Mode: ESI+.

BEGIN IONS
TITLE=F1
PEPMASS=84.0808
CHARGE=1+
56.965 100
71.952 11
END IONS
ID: Best ion formula, uncertain: C5H10N+. Some main peaks are unassigned, so the spectrum may be mixed. Observed at 2.8 min.

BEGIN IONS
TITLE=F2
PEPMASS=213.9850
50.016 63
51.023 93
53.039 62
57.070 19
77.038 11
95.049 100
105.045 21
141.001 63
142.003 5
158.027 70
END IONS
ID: No formula scored well. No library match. Observed at 2.8 min.

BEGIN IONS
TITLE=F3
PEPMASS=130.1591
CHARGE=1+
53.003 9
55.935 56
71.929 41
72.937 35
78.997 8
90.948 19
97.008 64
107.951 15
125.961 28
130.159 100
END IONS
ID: Best ion formula, uncertain: C8H20N+. This spectrum alone may not be enough to confirm it. Some main peaks are unassigned, so the spectrum may be mixed. Observed at 2.9 min.

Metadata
Species: Homo sapiens
MS platform: Q Exactive
Study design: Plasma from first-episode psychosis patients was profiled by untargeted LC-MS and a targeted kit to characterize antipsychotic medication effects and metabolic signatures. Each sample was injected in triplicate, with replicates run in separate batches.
Run details: clinical group: first episode psychosis; material: plasma
Dataset: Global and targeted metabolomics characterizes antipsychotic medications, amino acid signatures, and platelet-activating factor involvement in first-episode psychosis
